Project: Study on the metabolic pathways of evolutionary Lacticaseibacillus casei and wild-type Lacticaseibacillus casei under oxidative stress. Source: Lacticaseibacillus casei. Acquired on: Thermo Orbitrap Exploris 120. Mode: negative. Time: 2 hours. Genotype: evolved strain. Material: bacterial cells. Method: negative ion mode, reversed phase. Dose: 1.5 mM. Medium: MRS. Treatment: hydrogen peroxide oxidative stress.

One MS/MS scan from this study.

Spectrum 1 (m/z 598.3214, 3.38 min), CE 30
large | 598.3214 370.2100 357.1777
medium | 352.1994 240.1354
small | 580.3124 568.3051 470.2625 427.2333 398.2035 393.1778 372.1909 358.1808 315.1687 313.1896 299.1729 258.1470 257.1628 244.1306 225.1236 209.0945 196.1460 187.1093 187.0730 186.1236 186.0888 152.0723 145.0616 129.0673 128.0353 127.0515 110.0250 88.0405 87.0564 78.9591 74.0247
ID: Tentative composition C26H44N7O9-. Another ion of the same compound would help confirm this.
Peak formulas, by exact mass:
- 87.0564: C3H7N2O-
- 88.0405: C3H6NO2-
- 110.0250: C5H4NO2-
- 128.0353: C5H6NO3-
- 129.0673: C5H9N2O2-
- 152.0723: C8H10NO2-
- 187.1093: C8H15N2O3-
- 240.1354: C11H18N3O3-
- 352.1994: C16H26N5O4-
- 357.1777: C15H25N4O6-
- 370.2100: C16H28N5O5-
- 470.2625: C21H36N5O7-
- 598.3214: C26H44N7O9- precursor
